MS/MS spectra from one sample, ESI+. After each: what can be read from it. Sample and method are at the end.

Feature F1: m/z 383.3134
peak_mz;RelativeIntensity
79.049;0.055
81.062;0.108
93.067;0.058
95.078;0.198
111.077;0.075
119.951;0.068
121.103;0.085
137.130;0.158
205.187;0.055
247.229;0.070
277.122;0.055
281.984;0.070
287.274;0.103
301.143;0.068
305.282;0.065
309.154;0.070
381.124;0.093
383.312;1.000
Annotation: Best ion formula, uncertain: C23H43O4+. This scan alone may not settle the call. RT = 5.2 min

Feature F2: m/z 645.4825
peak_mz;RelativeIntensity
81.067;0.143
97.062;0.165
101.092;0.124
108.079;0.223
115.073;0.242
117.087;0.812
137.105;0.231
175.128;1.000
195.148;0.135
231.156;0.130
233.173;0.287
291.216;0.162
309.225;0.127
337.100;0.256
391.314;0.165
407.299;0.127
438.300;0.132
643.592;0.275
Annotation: Best ion formula, uncertain: C36H67O9+. What was isolated is the M+2 isotope of that ion. RT = 5.8 min

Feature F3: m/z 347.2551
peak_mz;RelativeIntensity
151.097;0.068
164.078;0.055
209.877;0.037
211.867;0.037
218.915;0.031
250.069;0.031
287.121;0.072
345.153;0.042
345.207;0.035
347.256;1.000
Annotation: Best ion formula, uncertain: C20H36NaO3+. This ion alone may not settle the call. RT = 5.4 min

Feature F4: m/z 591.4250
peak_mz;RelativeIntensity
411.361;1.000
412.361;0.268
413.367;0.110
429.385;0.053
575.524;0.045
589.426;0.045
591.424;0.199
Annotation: Ion C35H59O7+, likely [M+H]+ of C35H58O7; structure open. This scan alone may not settle the call. (p = 0.75). RT = 5.3 min.
Candidates for C35H58O7 [M+H]+, with the chance of each: CCC(CCC(C)C1CCC2C3C(=O)C=C4CC(OC5OC(CO)C(O)C(O)C5O)CCC4(C)C3CCC12C)C(C)C 33%; none of these 67%
Assigned peaks: m/z 411.361 C29H47O+; m/z 591.424 C35H59O7+ precursor

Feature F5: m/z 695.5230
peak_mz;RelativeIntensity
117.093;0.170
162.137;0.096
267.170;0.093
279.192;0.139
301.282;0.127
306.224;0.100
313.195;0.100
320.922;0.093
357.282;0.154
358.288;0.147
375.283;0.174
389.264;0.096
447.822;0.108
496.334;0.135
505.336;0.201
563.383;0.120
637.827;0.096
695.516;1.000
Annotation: Best ion formula, uncertain: C42H72NaO6+. This ion alone may not settle the call. RT = 6.4 min

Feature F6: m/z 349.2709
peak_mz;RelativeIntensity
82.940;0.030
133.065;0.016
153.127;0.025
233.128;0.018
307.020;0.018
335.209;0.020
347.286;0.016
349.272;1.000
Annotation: Best ion formula, uncertain: C22H37O3+. This scan alone may not settle the call. RT = 5.5 min

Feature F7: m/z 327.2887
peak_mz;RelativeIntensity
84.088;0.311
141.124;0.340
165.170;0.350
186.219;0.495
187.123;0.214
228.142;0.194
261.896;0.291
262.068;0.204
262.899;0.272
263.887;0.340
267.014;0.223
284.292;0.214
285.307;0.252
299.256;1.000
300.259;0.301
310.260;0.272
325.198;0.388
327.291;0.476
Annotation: Ion formula C20H39O3+; adduct and structure open. This scan alone may not settle the call. RT = 5.5 min

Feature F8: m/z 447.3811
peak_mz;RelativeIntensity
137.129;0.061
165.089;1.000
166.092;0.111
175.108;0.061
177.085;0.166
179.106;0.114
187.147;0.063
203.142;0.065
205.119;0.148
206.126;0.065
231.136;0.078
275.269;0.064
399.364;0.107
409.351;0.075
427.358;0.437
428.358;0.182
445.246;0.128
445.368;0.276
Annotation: Best ion formula, uncertain: C29H51O3+. (p = 0.55). RT = 5.8 min.
Candidates for C29H50O3 [M+H]+, with the chance of each: Cc1c(C)c2c(c(C)c1O)CCC(C)(CCCC(C)CC(O)CC(C)CCCC(C)C)O2 33%; 13-hydroxy-alpha-tocopherol, Cc1c(C)c2c(c(C)c1O)CCC(C)(CCCC(C)CCCC(C)CCCC(C)CO)O2 4%; none of these 63%
Assigned peaks: m/z 165.089 C10H13O2+; m/z 179.106 C11H15O2+; m/z 187.147 C14H19+; m/z 203.142 C14H19O+; m/z 231.136 C15H19O2+; m/z 275.269 C20H35+; m/z 399.364 C28H47O+

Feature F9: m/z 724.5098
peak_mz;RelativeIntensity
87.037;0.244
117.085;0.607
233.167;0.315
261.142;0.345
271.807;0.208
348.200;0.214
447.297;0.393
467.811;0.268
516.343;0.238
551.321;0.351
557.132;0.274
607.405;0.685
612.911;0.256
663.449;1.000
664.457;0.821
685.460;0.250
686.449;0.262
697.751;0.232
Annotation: Ranked ion formulas (unconfirmed): C37H75NO10P+ (64% of fragment height). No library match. RT = 7.3 min

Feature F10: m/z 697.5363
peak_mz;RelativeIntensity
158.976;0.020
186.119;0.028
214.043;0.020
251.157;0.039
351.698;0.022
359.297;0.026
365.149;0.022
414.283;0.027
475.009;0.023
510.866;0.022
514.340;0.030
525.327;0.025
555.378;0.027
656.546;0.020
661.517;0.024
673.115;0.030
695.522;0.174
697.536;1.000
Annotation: Best ion formula, uncertain: C42H74NaO6+. This ion alone may not settle the call. RT = 6.4 min

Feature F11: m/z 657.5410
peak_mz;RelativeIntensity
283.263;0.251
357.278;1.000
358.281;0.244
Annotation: Ion C42H73O5+, likely [M+H]+ of C42H72O5; structure open. (p = 0.70). RT = 6.2 min.
Candidates for C42H72O5 [M+H]+, with the chance of each: CCCCCCCCC=CCCCCCCCC(=O)OC1CCC2(C)C(CCC3C2CC(O)C2(C)C(C(C)CCC(=O)O)CCC32)C1 24%; CCCCCCCCC=CCCCCCCCC(=O)OC1CCC2(C)C(C1)CC(O)C1C2CCC2(C)C(C(C)CCC(=O)O)CCC12 (in silico) 5%; none of these 71%
Assigned peaks: m/z 283.263 C18H35O2+; m/z 357.278 C24H37O2+

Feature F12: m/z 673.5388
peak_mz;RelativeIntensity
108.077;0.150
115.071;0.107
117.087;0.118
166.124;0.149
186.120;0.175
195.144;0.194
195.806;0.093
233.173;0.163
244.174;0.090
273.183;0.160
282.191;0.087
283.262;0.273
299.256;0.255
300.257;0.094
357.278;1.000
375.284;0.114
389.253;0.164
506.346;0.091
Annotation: Best ion formula, uncertain: C42H73O6+. This scan alone may not settle the call. (p = 0.79). RT = 6.4 min.
Assigned peaks: m/z 233.173 C12H25O4+; m/z 273.183 C18H25O2+; m/z 283.262 C18H35O2+; m/z 299.256 C18H35O3+; m/z 357.278 C24H37O2+; m/z 375.284 C24H39O3+

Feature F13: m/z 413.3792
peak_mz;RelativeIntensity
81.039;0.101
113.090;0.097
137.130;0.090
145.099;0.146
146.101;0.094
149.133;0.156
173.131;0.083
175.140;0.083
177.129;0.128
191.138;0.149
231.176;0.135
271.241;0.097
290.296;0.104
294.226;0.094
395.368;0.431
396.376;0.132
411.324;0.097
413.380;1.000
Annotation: Best ion formula, uncertain: C29H49O+. RT = 5.7 min

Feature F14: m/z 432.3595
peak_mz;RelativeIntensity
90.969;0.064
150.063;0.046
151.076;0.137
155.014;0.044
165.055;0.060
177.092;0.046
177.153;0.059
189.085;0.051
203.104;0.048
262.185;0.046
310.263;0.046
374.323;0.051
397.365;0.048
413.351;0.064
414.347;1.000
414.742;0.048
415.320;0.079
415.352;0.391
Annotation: Losses from the precursor: H2O to 414.347. Ranked ion formulas (unconfirmed): C26H46N3O2+ (54% of fragment height); C24H51NO3P+ (50% of fragment height). The first would be C26H45N3O2 as [M+H]+. Assuming C26H46N3O2+: main product ions: 414.347 C26H44N3O+, 177.092 C11H13O2+, 151.076 C9H11O2+. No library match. RT = 5.6 min

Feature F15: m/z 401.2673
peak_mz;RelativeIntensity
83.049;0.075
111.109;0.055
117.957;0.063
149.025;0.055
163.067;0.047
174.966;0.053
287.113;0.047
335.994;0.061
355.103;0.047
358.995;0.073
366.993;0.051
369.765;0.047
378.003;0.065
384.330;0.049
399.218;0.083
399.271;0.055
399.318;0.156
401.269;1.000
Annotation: Best ion formula, uncertain: C23H38NaO4+. This ion alone may not settle the call. RT = 5.2 min

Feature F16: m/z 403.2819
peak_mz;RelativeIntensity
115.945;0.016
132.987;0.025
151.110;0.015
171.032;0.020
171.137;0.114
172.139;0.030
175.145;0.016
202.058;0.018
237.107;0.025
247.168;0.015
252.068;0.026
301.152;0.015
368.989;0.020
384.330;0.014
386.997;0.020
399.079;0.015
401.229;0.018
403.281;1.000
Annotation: Best ion formula, uncertain: C23H40NaO4+. This scan alone may not settle the call. RT = 5.3 min

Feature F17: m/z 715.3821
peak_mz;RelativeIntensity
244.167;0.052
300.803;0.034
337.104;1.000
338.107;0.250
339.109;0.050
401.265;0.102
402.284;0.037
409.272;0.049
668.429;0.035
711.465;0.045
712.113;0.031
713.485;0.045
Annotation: Ranked ion formulas (unconfirmed): C43H55O9+ (64% of fragment height). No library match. RT = 5.2 min

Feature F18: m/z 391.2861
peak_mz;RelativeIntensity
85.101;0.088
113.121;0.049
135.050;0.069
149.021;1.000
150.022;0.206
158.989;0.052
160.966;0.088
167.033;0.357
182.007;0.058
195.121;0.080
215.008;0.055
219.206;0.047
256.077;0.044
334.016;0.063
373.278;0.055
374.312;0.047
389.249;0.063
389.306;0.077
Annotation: Ion C24H39O4+, likely [M+H]+ of C24H38O4; structure open. Class: Benzene and substituted derivatives. (p = 0.82). RT = 5.9 min.
Assigned peaks: m/z 85.101 C6H13+; m/z 149.021 C8H5O3+; m/z 167.033 C8H7O4+

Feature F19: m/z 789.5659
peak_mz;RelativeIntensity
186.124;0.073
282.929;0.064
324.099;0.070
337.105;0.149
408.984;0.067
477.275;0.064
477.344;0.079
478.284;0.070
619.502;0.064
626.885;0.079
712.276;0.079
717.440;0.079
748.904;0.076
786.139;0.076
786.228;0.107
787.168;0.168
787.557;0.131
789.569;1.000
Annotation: Ion formula C48H78NaO7+; adduct and structure open. This ion alone may not settle the call. RT = 5.8 min

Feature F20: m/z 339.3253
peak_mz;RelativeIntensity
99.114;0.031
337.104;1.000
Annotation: Ion formula C22H43O2+; adduct and structure open. This scan alone may not settle the call. Some main peaks are unassigned, so the spectrum may be mixed. RT = 5.4 min

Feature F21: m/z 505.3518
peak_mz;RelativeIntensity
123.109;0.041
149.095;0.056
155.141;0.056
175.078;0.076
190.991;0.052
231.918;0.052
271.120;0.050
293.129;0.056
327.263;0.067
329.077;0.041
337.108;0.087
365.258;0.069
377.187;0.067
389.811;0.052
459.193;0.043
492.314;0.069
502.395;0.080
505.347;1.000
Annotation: Best ion formula, uncertain: C28H50NaO6+. This ion alone may not settle the call. RT = 5.2 min

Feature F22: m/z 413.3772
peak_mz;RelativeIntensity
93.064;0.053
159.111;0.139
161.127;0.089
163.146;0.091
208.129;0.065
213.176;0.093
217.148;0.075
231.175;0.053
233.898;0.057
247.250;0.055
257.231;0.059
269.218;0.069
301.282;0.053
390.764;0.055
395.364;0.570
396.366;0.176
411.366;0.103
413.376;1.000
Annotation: Best ion formula, uncertain: C29H49O+. RT = 6.0 min

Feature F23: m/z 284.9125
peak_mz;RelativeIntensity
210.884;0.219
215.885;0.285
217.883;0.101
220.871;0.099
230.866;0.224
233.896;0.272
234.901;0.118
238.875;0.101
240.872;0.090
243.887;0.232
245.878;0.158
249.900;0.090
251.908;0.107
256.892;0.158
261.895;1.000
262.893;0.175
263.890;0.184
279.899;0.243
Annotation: Likely inorganic or metal-containing ion. This scan alone may not settle the call. (p = 0.78). RT = 6.7 min

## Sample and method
Organism or sample type: Homo sapiens
Mass spectrometer: maXis
Material: feces
Clinical group: healthy
Study: DrugMetabolism
Repository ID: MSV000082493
